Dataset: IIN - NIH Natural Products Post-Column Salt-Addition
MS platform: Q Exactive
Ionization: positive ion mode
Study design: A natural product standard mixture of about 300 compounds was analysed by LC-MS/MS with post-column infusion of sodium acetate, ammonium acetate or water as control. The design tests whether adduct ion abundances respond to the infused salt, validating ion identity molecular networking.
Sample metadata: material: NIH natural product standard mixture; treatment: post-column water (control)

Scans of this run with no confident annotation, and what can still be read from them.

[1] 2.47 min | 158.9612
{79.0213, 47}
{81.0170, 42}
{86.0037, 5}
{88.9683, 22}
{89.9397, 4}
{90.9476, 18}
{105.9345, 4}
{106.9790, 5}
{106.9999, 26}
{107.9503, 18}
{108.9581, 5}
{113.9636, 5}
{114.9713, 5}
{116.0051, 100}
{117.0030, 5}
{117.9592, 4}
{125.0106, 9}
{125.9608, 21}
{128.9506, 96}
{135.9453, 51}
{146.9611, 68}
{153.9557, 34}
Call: Likely inorganic or metal-containing ion.

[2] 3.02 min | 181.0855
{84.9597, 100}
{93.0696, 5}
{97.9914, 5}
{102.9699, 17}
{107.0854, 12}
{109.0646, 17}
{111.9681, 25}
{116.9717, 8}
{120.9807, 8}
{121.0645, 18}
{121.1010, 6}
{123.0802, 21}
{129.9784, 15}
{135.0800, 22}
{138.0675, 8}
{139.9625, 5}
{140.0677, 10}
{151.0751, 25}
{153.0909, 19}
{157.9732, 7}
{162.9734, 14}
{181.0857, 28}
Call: C10H13O3+; most likely C10H12O3 as [M+H]+. No structure assigned.

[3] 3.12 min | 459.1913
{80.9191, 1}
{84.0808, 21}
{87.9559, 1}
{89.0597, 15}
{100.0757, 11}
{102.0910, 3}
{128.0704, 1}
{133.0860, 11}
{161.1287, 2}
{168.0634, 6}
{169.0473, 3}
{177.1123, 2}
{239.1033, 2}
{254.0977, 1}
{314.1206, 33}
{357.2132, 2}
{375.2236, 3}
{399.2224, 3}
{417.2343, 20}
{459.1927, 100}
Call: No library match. No formula scored well. By mass alone: 161.1287 C7H17N2O2+, 133.0860 C6H13O3+, 102.0910 C5H12NO+, 100.0757 C5H10NO+, 89.0597 C4H9O2+, 84.0808 C5H10N+.

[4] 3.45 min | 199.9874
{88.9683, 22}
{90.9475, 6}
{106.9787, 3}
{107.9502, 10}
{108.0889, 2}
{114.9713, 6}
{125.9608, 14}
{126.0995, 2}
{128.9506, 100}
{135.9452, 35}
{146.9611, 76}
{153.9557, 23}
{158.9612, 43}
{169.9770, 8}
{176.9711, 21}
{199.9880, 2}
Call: Likely inorganic or metal-containing ion.

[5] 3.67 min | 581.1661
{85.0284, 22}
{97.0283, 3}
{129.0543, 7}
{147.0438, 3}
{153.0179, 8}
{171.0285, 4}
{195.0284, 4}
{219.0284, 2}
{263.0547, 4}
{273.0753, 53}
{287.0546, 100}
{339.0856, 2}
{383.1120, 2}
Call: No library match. Tentative formulas, best first: C30H29O12+ (score 0.21, explains 100%). By mass alone: 129.0543 C6H9O3+, 85.0284 C4H5O2+.

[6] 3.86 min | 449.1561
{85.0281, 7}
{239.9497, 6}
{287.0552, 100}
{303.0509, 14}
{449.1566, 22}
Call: Tentative composition C21H30KO8+. This ion alone may not settle the call.

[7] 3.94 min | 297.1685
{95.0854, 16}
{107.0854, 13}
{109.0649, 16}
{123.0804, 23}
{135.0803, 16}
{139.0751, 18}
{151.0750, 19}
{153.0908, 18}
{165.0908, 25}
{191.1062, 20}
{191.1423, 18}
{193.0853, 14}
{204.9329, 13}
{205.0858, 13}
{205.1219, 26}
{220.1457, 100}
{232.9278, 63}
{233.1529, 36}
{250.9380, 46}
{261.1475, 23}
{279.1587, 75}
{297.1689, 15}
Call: Tentative composition C16H25O5+.
Assigned peaks: 297.1689 C16H25O5+ precursor | 279.1587 C16H23O4+ (H2O lost) | 261.1475 C16H21O3+ (2 H2O lost) | 233.1529 C15H21O2+ (CH2O2 + H2O lost) | 220.1457 C14H20O2+• | 205.1219 C13H17O2+ (C3H8O3 lost) | 193.0853 C11H13O3+ (C5H12O2 lost) | 191.1423 C13H19O+ (C3H6O4 lost) | 191.1062 C12H15O2+ (C4H10O3 lost) | 165.0908 C10H13O2+ (C6H12O3 lost) | 153.0908 C9H13O2+ (C7H12O3 lost) | 151.0750 C9H11O2+ (C7H14O3 lost) | 139.0751 C8H11O2+ (C8H14O3 lost) | 135.0803 C9H11O+ (C7H14O4 lost) | 123.0804 C8H11O+ (C8H14O4 lost) | 109.0649 C7H9O+ (C9H16O4 lost) | 107.0854 C8H11+ (C8H14O5 lost) | 95.0854 C7H11+

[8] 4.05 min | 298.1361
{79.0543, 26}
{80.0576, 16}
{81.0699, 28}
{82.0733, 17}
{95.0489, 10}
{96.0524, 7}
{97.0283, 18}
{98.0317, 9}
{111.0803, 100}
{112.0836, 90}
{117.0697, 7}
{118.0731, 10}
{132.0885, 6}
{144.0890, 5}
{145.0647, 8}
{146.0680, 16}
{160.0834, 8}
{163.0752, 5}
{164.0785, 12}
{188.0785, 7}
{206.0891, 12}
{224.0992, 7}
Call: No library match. No formula scored well. Mass differences fit C6H12O6 to 118.0731. By mass alone: 117.0697 C9H9+, 111.0803 C7H11O+, 97.0283 C5H5O2+, 95.0489 C6H7O+, 81.0699 C6H9+, 79.0543 C6H7+.
